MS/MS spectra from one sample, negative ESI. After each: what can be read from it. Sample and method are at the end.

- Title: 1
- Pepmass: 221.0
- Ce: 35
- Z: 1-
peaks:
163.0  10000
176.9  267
Ion formula C8H5Cl2O3-; adduct and structure open. The selected precursor is its M+2 isotope peak. Retention 31.5 min.

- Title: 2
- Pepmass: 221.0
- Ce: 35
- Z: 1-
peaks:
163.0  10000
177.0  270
Tentative composition C8H5Cl2O3-. The selected precursor is its M+2 isotope peak. Retention 31.6 min.

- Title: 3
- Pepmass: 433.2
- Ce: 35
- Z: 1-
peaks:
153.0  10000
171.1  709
Tentative composition C21H38O7P-. A better scan would help confirm this. Retention 31.6 min.

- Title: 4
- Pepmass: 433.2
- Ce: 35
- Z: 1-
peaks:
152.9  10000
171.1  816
Tentative composition C21H38O7P-. A better scan would help confirm this. Retention 31.5 min.

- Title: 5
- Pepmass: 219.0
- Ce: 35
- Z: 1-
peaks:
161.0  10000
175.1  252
Tentative composition C8H5Cl2O3-. A better scan would help confirm this. Retention 31.7 min.

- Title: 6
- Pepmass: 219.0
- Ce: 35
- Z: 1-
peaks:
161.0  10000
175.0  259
Tentatively 2,4-Dichlorophenoxyacetic acid, O=C(O)COc1ccc(Cl)cc1Cl (C8H6Cl2O3, [M-H]-). Retention 31.5 min.

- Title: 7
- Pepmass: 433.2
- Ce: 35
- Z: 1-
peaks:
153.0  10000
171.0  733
Tentative composition C21H38O7P-. A better scan would help confirm this. Retention 31.6 min.

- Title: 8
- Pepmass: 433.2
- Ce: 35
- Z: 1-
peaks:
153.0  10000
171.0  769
Tentative composition C21H38O7P-. A better scan would help confirm this. Retention 31.6 min.

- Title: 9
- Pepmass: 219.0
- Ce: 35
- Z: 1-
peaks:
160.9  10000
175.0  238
Tentative composition C8H5Cl2O3-. Retention 31.6 min.

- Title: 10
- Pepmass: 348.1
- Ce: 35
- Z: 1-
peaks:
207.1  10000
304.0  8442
Tentatively Ampicillin, CC1(C)SC2C(NC(=O)C(N)c3ccccc3)C(=O)N2C1C(=O)O or a related isomer (C16H19N3O4S, [M-H]-). Retention 31.5 min.
Chance of each structure for C16H19N3O4S [M-H]-: Ampicillin, CC1(C)SC2C(NC(=O)C(N)c3ccccc3)C(=O)N2C1C(=O)O: 49%; Penicillin T, CC1(C)SC2C(NC(=O)Cc3ccc(N)cc3)C(=O)N2C1C(=O)O: 4%; something else: 47%

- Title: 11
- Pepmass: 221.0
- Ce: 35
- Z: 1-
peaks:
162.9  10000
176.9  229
Tentative composition C8H5Cl2O3-. The selected precursor is its M+2 isotope peak. Retention 31.6 min.

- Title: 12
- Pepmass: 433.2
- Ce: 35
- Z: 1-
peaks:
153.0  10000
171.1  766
Tentative composition C21H38O7P-. A better scan would help confirm this. Retention 31.6 min.

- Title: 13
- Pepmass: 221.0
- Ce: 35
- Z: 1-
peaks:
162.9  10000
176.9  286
Tentative composition C8H5Cl2O3-. The selected precursor is its M+2 isotope peak. Retention 31.6 min.

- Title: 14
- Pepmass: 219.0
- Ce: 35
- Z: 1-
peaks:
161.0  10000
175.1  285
Ion formula C8H5Cl2O3-; adduct and structure open. A better scan would help confirm this. Retention 31.5 min.

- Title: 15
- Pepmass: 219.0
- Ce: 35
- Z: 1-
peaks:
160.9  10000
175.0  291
Ion formula C8H5Cl2O3-; adduct and structure open. A better scan would help confirm this. Retention 31.6 min.

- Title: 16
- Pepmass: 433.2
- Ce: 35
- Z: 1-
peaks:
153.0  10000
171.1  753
Tentative composition C21H38O7P-. A better scan would help confirm this. Retention 31.5 min.

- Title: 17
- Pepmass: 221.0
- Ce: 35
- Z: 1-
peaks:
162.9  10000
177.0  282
Ion formula C8H5Cl2O3-; adduct and structure open. The selected precursor is its M+2 isotope peak. Retention 31.5 min.

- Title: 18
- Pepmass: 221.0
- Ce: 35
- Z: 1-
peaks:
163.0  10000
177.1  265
Tentative composition C8H5Cl2O3-. The selected precursor is its M+2 isotope peak. Retention 31.5 min.

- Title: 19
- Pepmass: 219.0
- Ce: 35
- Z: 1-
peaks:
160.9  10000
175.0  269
Ion formula C8H5Cl2O3-; adduct and structure open. A better scan would help confirm this. Retention 31.6 min.

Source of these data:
Listed for the study as a whole: Jatropha curcas, blank sample
MS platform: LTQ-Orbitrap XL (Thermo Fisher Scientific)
This injection: tissue: fruit; dev stage: stage 1 (female flower-buds); organism: Jatropha curcas
Study: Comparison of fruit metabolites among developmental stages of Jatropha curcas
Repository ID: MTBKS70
